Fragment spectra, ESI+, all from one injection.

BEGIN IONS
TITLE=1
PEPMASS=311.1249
136.0753 24 C8H10NO+
147.0429 7 C9H7O2+
165.0533 45 C9H9O3+
177.1071 13
182.0835 100
183.0926 21 C12H11N2+
187.1680 9
196.0759 9 C13H10NO+
197.1286 9 C10H17N2O2+
205.0990 20
219.0810 10
220.1478 7
240.0312 9
252.1342 8
253.0966 7
259.2168 10
275.1990 10
275.2759 8
294.1198 11
295.1148 12
309.1442 13
311.1228 52 C14H19N2O6+ (precursor)
END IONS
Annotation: [M+H]+ of C14H18N2O6; a weak lead is Glutamyltyrosine, NC(CCC(=O)NC(Cc1ccc(O)cc1)C(=O)O)C(=O)O or something close to it. Confidence 0.65. Eluted at 0.8 min.
Possible structures for C14H18N2O6 [M+H]+ (probability): 0.14 Glutamyltyrosine, NC(CCC(=O)NC(Cc1ccc(O)cc1)C(=O)O)C(=O)O; 0.08 alpha-Glutamyl-Tyrosine, NC(CCC(=O)O)C(=O)NC(Cc1ccc(O)cc1)C(=O)O; 0.78 none of these

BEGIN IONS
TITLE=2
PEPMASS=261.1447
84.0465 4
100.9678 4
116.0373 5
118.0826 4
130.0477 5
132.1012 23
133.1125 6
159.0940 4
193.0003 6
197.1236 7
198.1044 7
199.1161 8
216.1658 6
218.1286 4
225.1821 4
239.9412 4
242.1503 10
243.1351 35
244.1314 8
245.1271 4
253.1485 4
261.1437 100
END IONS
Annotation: [M+H]+ of C11H20N2O5; a weak lead is gamma-Glutamylleucine, CC(C)CC(NC(=O)CCC(N)C(=O)O)C(=O)O or something close to it. Eluted at 0.8 min.

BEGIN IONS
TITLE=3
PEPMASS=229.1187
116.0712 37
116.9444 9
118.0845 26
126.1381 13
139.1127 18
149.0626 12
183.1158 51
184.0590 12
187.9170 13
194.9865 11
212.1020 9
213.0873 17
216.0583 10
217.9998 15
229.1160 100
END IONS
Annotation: Ion formula C10H17N2O4+; adduct and structure open. This scan alone may not settle the call. Eluted at 0.9 min.

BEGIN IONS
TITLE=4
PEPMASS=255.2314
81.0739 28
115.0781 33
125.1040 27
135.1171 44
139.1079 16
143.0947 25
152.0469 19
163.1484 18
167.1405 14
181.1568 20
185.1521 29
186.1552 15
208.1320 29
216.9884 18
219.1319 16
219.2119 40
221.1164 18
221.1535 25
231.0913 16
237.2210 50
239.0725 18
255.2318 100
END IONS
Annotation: Ion C16H31O2+, likely [M+H]+ of C16H30O2; structure open. Some main peaks are unassigned, so the spectrum may be mixed. Eluted at 0.9 min.

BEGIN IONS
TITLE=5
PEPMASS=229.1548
84.0455 17 C4H6NO+
86.0946 9
96.0910 7
97.9911 6
105.0369 9
116.0695 12 C5H10NO2+
118.0887 13
155.0672 3
168.9436 3
169.0955 9 C8H13N2O2+
181.9827 5
182.0997 2
183.0540 6
183.1133 34 C9H15N2O2+
189.1230 6 C8H17N2O3+
192.1804 9
211.1089 7
229.1541 100 C11H21N2O3+ (precursor)
END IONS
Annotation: Ion C11H21N2O3+, likely [M+H]+ of C11H20N2O3; structure open. Likely class: Carboxylic acids and derivatives. This scan alone may not settle the call. Confidence 0.90. Eluted at 0.9 min.
Possible structures for C11H20N2O3 [M+H]+ (probability): 0.17 H-Ile-Pro-OH, CCC(C)C(N)C(=O)N1CCCC1C(=O)O; 0.09 Leucylproline, CC(C)CC(N)C(=O)N1CCCC1C(=O)O; 0.74 none of these

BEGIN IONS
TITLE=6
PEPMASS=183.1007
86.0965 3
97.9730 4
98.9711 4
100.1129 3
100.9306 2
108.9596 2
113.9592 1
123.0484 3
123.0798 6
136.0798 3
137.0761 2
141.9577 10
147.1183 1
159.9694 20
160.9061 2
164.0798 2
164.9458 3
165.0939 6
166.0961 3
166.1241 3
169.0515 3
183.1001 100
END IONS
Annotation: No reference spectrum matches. Formula: undetermined. Losses from the precursor: C2H4O2 to 123.0798. Eluted at 0.9 min.

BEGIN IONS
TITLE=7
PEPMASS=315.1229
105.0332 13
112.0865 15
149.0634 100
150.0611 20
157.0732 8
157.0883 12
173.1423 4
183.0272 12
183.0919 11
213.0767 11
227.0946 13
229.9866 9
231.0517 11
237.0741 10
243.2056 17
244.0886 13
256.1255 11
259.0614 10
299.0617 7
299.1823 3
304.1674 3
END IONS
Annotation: Ion formula C18H19O5+; adduct and structure open. This scan alone may not settle the call. Some main peaks are unassigned, so the spectrum may be mixed. Eluted at 1.0 min.

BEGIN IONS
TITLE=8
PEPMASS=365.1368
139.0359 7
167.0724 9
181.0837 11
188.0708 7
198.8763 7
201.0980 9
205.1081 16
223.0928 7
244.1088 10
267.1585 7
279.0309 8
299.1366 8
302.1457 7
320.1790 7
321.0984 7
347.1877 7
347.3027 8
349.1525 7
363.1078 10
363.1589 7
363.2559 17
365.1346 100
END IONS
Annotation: Tentative composition C20H22NaO5+. This ion alone may not settle the call. Eluted at 1.0 min.

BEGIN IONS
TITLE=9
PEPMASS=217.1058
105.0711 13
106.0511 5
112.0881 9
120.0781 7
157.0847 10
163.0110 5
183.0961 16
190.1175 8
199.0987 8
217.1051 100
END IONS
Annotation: Tentative composition C6H13N6O3+. This scan alone may not settle the call. Eluted at 1.0 min.

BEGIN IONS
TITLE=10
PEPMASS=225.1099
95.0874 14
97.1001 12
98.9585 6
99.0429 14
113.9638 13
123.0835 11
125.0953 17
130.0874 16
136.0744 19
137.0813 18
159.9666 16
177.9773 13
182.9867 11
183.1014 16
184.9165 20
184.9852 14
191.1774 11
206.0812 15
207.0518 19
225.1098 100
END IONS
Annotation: Tentative composition C10H18NaO4+. This scan alone may not settle the call. Eluted at 1.1 min.

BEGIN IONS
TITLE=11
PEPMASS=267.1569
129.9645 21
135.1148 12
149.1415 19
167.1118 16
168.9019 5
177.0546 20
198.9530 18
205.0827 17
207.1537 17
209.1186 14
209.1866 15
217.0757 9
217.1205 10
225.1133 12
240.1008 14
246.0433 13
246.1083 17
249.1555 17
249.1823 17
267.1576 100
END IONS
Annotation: Tentative composition C15H23O4+. This scan alone may not settle the call. Some main peaks are unassigned, so the spectrum may be mixed. Eluted at 1.2 min.

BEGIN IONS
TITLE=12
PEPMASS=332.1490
120.0645 20 C4H10NO3+
121.0962 21
122.0849 23
147.0445 16 C9H7O2+
148.9612 15
149.0603 100 C9H9O2+
150.0621 13
151.0992 12
161.0611 19
183.1001 16 C10H15O3+
211.1438 13
237.1836 20
237.7339 5
241.1403 14
243.1259 14
281.1859 15
289.1450 14 C17H21O4+
302.1014 7 C16H16NO5+
313.1955 13
END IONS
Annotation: Ion C18H22NO5+, likely [M+H]+ of C18H21NO5; structure open. Confidence 0.72. Eluted at 1.2 min.

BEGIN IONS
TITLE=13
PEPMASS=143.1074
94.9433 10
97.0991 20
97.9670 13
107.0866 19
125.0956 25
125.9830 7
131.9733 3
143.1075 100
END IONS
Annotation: Tentative composition C8H15O2+. This scan alone may not settle the call. Eluted at 1.3 min.

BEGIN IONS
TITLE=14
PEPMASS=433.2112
146.0563 7 C4H8N3O3+
183.1032 7
188.0717 75 C11H10NO2+
189.0748 32
205.0973 100 C11H13N2O2+
206.1008 28
227.0835 34 C18H11+
233.0723 13 C15H9N2O+
234.0844 7
239.1099 7
242.0795 5
251.0823 4
274.1227 4 C19H16NO+
309.9116 5
371.0123 3
382.1707 4
431.2183 7
END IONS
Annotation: Tentative composition C21H29N4O6+. This scan alone may not settle the call. Confidence 0.73. Eluted at 1.3 min.

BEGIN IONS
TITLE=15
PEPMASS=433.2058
109.1004 13 C8H13+
146.0614 12
149.0247 15
160.0777 17
188.0716 100 C11H10NO2+
189.0769 10
205.0978 90 C11H13N2O2+
206.0973 22 C15H12N+
208.1036 10
224.1011 9 C10H14N3O3+
227.0780 32 C8H11N4O4+
228.0762 9 C12H10N3O2+
237.1507 11
261.2929 6
298.1831 9
303.0982 7 C15H15N2O5+
313.1942 8
327.1704 10 C19H23N2O3+
396.0985 12
397.1689 13
427.1643 10
431.2408 10
END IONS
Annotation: Ion C21H29N4O6+, likely [M+H]+ of C21H28N4O6; structure open. This scan alone may not settle the call. Confidence 0.90. Eluted at 1.4 min.

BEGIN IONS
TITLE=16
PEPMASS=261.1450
86.0956 2 C5H12N+
130.0517 4
132.1024 34 C6H14NO2+
133.0836 2
133.1063 3
166.1011 2
177.1156 3
188.0653 2
189.1271 2
198.1112 7 C10H16NO3+
203.1305 3
207.1436 2
216.0922 1
240.0638 2
242.1519 2
243.0852 1
243.1301 2
243.2308 3
244.1183 9 C11H18NO5+
245.0716 2
245.1250 2
261.1453 100 C11H21N2O5+ (precursor)
END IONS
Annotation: Ion C11H21N2O5+, likely [M+H]+ of C11H20N2O5; structure open. Likely class: Carboxylic acids and derivatives. This scan alone may not settle the call. Confidence 0.92. Eluted at 1.4 min.
Possible structures for C11H20N2O5 [M+H]+ (probability): 0.11 gamma-Glutamylleucine, CC(C)CC(NC(=O)CCC(N)C(=O)O)C(=O)O; 0.05 gamma-Glu-Ile, CCC(C)C(NC(=O)CCC(N)C(=O)O)C(=O)O; 0.84 none of these

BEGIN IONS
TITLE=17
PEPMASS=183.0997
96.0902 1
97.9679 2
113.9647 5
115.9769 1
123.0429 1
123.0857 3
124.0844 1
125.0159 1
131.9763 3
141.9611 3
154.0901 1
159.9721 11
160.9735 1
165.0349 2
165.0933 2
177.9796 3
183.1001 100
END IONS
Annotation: Likely inorganic or metal-containing ion. Confidence 0.80. Eluted at 1.5 min.

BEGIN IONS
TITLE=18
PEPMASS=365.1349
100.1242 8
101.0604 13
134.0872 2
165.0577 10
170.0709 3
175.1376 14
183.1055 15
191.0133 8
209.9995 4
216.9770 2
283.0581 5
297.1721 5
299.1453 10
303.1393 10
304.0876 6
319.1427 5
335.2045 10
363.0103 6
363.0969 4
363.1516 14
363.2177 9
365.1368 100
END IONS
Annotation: Tentative composition C20H22NaO5+. This ion alone may not settle the call. Eluted at 1.5 min.

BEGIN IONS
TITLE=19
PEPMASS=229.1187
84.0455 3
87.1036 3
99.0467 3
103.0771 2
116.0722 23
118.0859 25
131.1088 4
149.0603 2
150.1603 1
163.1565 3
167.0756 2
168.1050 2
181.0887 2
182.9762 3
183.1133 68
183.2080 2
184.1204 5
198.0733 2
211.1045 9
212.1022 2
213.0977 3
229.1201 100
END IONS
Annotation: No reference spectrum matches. Formula: undetermined. Losses from the precursor: CH2O2 to 183.1133. Low-mass fragments fit 118.0859 C5H12NO2+. Eluted at 1.5 min.

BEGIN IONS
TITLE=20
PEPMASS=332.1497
115.0707 13
127.1099 8
142.9428 14
148.9116 6
149.0590 100 C9H9O2+
149.1273 6
149.1526 3
156.0396 9
176.0962 10
200.1130 15
219.1361 10 C14H19O2+
221.0828 10
223.1160 8
271.1832 9
289.1232 10
292.9762 8
296.1511 6
304.1999 4
313.1369 5
314.1924 11
314.2121 13
330.1827 9
END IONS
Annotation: Ion C18H22NO5+, likely [M+NH4]+ of C18H18O5; structure open. This scan alone may not settle the call. Confidence 0.71. Eluted at 1.5 min.
Possible structures for C18H18O5 [M+NH4]+ (probability): 0.32 Diethylene glycol dibenzoate, O=C(OCCOCCOC(=O)c1ccccc1)c1ccccc1; 0.68 none of these

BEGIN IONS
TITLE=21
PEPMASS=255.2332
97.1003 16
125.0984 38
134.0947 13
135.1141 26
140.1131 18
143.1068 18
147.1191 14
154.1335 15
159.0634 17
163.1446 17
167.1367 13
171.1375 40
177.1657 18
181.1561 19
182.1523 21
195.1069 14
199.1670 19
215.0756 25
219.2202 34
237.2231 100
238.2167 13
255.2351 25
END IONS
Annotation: Tentative composition C16H31O2+. Some main peaks are unassigned, so the spectrum may be mixed. Eluted at 1.7 min.

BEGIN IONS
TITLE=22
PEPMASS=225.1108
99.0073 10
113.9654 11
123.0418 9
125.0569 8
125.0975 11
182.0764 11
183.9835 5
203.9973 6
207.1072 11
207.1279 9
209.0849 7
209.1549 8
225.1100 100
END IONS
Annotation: Tentative composition C12H17O4+. Eluted at 1.7 min.

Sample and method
Organism or sample type: Homo sapiens
MS platform: maXis
Preparation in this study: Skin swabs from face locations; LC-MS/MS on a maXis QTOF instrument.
Material: facial skin swab
Treatment: Colgate facial cleanser
Time: day 1, 0 hours after first use
Data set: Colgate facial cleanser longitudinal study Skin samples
